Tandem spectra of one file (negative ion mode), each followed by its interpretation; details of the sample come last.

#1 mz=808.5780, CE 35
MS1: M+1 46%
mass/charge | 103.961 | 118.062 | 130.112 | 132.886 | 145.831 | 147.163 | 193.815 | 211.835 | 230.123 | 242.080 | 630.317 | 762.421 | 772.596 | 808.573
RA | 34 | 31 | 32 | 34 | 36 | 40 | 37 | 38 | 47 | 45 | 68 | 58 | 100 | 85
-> Best ion formula, uncertain: C42H83NO11P-. This scan alone may not settle the call. Much of the strong signal is not assigned to this ion. Elutes at 5.8 min.

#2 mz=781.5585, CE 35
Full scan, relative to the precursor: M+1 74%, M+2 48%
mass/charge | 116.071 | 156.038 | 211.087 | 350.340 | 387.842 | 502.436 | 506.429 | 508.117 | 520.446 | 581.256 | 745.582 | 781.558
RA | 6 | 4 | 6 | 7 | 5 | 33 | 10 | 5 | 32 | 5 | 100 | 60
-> Precursor loses HCl to 745.582. No formula scored well. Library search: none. Elutes at 5.7 min.

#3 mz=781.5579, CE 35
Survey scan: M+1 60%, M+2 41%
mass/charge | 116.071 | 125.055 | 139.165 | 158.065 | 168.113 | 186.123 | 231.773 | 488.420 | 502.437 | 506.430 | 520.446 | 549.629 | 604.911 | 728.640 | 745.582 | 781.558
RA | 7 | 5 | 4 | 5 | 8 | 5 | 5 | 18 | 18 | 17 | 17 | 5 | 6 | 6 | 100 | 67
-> Precursor loses HCl to 745.582. No formula scored well. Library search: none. Elutes at 5.7 min.

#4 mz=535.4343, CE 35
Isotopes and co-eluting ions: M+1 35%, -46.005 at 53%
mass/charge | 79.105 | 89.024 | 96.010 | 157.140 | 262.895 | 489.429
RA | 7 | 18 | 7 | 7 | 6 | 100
label | - | C3H5O3- | - | - | - | C32H57O3-
-> Best ion formula, uncertain: C33H59O5-. Confidence 0.81. Elutes at 5.8 min.

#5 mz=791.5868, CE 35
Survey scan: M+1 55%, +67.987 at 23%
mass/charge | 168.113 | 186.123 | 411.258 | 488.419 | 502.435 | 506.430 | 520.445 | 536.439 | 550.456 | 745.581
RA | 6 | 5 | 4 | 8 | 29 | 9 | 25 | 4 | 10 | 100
label | - | - | - | C28H59NO3P- | C29H61NO3P- | C28H61NO4P- | C29H63NO4P- | C29H63NO5P- | C30H65NO5P- | C41H82N2O7P-
-> Best ion formula, uncertain: C42H84N2O9P-. This scan alone may not settle the call. Confidence 0.73. Elutes at 5.7 min.

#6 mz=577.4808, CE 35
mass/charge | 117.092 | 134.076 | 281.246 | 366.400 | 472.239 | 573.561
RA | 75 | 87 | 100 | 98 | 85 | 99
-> Ion formula C36H65O5-; adduct and structure open. This scan alone may not settle the call. Much of the strong signal is not assigned to this ion. The spectrum may be mixed. Elutes at 5.7 min.

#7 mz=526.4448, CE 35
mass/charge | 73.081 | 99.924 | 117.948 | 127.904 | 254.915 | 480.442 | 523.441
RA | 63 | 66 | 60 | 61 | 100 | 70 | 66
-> Best ion formula, uncertain: C31H60NO5-. This scan alone may not settle the call. Much of the strong signal is not assigned to this ion. Elutes at 5.6 min.

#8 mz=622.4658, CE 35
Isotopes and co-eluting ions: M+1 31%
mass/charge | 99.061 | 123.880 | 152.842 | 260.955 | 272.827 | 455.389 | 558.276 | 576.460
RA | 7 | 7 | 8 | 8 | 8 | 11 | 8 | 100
label | - | - | - | - | - | C31H51O2- | - | C35H62NO5-
-> Ion formula C36H64NO7-; adduct and structure open. This scan alone may not settle the call. Confidence 0.97. Elutes at 5.8 min.

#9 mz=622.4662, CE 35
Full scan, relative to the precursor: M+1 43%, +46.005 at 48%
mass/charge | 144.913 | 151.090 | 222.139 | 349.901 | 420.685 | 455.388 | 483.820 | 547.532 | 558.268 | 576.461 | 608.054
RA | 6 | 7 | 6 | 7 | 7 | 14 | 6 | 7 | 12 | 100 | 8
label | - | - | - | - | - | C31H51O2- | - | - | - | C35H62NO5- | -
-> Ion formula C36H64NO7-; adduct and structure open. This scan alone may not settle the call. Confidence 0.97. Elutes at 5.7 min.

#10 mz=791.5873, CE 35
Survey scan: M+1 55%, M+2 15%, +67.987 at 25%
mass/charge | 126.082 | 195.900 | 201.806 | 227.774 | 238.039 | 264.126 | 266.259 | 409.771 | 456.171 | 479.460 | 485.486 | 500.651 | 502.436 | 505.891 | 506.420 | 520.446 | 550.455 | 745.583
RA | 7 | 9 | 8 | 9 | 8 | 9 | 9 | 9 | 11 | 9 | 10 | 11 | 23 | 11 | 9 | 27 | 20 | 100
label | - | - | - | - | - | - | - | - | - | - | - | - | C29H61NO3P- | - | C31H56NO4- | C29H63NO4P- | C30H65NO5P- | C41H82N2O7P-
-> Best ion formula, uncertain: C42H84N2O9P-. This scan alone may not settle the call. Confidence 0.73. Elutes at 5.9 min.

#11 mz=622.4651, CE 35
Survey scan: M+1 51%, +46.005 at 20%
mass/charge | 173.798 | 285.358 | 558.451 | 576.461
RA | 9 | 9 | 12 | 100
label | - | - | C35H60NO4- | C35H62NO5-
-> Best ion formula, uncertain: C36H64NO7-. Confidence 0.72. Elutes at 5.8 min.

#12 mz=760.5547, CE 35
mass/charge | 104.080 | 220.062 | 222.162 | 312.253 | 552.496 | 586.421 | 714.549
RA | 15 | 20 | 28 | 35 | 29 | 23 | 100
label | - | C11H10NO4- | - | C18H34NO3- | C34H66NO4- | C28H60NO11- | C40H76NO9-
-> Ion formula C41H78NO11-; adduct and structure open. This scan alone may not settle the call. Confidence 0.97. Elutes at 5.8 min.

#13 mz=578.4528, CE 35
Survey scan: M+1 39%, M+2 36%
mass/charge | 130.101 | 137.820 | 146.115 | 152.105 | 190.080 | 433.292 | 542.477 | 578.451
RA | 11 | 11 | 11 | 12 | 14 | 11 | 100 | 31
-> Precursor loses HCl to 542.477. Candidate ion formulas, none certain: C32H65ClNO5- 0.10. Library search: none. Elutes at 5.8 min.

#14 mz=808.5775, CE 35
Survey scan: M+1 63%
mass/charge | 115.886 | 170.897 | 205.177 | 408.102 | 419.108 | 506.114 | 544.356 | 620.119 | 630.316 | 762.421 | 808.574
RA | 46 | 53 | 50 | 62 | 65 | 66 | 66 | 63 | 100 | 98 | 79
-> Best ion formula, uncertain: C42H83NO11P-. This scan alone may not settle the call. Much of the strong signal is not assigned to this ion. Elutes at 5.8 min.

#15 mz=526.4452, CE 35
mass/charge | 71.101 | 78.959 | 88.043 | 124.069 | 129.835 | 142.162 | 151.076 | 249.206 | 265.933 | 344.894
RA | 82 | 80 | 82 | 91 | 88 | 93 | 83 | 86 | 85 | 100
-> Best ion formula, uncertain: C31H60NO5-. This scan alone may not settle the call. Much of the strong signal is not assigned to this ion. The spectrum may be mixed. Elutes at 5.7 min.

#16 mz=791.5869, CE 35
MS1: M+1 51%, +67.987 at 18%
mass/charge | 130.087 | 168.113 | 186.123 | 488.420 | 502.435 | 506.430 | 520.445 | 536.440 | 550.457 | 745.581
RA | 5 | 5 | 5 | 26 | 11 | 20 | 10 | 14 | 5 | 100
label | C6H12NO2- | - | - | C28H59NO3P- | C29H61NO3P- | C28H61NO4P- | C29H63NO4P- | C29H63NO5P- | C30H65NO5P- | C41H82N2O7P-
-> Best ion formula, uncertain: C42H84N2O9P-. This scan alone may not settle the call. Confidence 0.73. Elutes at 5.7 min.

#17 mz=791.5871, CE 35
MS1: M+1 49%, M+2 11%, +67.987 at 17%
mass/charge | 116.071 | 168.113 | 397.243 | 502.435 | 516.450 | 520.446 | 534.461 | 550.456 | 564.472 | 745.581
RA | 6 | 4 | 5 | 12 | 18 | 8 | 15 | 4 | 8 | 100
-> Precursor loses CH2O2 to 745.581. No formula scored well. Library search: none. Elutes at 6.0 min.

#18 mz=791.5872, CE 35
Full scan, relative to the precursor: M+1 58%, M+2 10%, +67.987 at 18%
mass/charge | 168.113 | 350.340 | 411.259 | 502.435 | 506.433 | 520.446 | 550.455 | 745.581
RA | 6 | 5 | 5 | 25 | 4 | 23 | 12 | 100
label | - | C23H44NO- | - | C29H61NO3P- | C28H61NO4P- | C29H63NO4P- | - | C41H82N2O7P-
-> Best ion formula, uncertain: C42H84N2O9P-. This scan alone may not settle the call. Confidence 0.73. Elutes at 5.8 min.

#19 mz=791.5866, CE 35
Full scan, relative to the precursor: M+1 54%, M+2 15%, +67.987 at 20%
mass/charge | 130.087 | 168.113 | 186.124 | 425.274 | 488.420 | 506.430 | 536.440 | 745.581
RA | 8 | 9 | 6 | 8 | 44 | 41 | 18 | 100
label | C6H12NO2- | - | - | - | C28H59NO3P- | C28H61NO4P- | C29H63NO5P- | C41H82N2O7P-
-> Best ion formula, uncertain: C42H84N2O9P-. This scan alone may not settle the call. Confidence 0.73. Elutes at 5.6 min.

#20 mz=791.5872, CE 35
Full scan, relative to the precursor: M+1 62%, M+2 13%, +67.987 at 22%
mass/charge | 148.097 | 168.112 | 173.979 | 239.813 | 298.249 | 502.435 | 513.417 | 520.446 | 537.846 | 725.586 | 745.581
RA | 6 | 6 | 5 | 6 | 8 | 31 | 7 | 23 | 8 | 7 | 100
label | C6H14NO3- | - | - | - | - | C29H61NO3P- | - | C29H63NO4P- | - | C38H82N2O8P- | C41H82N2O7P-
-> Best ion formula, uncertain: C42H84N2O9P-. This scan alone may not settle the call. Confidence 0.73. Elutes at 5.8 min.

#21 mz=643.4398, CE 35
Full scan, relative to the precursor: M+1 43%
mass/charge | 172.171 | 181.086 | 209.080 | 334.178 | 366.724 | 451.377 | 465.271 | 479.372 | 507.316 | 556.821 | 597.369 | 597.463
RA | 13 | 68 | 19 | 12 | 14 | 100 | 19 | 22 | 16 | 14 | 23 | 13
label | - | C10H13O3- | C11H13O4- | - | - | C28H51O4- | C22H41O10- | C29H51O5- | C25H47O10- | - | - | -
-> Best ion formula, uncertain: C35H63O10-. Confidence 0.61. Elutes at 6.0 min.

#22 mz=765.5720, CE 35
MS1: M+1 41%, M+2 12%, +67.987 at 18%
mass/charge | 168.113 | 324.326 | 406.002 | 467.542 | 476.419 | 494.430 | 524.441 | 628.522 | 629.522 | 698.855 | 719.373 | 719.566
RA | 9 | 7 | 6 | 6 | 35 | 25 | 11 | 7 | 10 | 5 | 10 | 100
label | - | C21H42NO- | - | - | C27H59NO3P- | C27H61NO4P- | C28H63NO5P- | - | - | - | - | C39H80N2O7P-
-> Best ion formula, uncertain: C40H82N2O9P-. This scan alone may not settle the call. Confidence 0.71. Elutes at 5.7 min.

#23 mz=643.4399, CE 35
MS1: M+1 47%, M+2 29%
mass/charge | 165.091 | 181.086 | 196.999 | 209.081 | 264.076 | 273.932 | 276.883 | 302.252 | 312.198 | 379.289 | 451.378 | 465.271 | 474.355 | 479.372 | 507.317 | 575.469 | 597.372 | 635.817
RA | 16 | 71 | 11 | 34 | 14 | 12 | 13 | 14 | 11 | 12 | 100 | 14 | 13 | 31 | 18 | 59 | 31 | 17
label | C10H13O2- | C10H13O3- | - | C11H13O4- | - | - | - | - | - | - | C28H51O4- | C22H41O10- | - | C29H51O5- | C25H47O10- | - | - | -
-> Best ion formula, uncertain: C35H63O10-. Confidence 0.61. Elutes at 5.9 min.

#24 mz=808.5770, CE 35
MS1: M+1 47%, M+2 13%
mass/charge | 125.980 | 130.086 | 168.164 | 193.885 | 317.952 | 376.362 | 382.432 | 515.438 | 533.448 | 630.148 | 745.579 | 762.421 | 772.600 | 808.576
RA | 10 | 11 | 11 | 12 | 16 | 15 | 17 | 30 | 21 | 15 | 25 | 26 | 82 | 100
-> Best ion formula, uncertain: C42H83NO11P-. This scan alone may not settle the call. Elutes at 5.6 min.

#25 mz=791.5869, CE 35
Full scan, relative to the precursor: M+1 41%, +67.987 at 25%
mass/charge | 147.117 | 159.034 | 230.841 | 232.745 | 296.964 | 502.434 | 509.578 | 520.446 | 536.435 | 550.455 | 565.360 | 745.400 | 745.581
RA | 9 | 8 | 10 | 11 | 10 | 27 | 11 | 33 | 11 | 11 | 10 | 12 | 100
label | C11H15- | - | - | - | - | - | C34H73N2- | C29H63NO4P- | - | - | C27H54N2O8P- | - | C41H82N2O7P-
-> Best ion formula, uncertain: C42H84N2O9P-. This scan alone may not settle the call. Confidence 0.73. Elutes at 6.0 min.

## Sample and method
Organism: Homo sapiens
Instrument: Obitrap ID-X Tribrid
Study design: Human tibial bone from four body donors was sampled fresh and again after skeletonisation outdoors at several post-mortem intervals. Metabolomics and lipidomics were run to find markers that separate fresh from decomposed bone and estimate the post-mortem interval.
Material: tibial bone
Method: HILIC, negative ESI, metabolomics
Clinical group: deceased body donor
Decomposition stage: Skeletonised
Time: 834 days post-mortem
Title: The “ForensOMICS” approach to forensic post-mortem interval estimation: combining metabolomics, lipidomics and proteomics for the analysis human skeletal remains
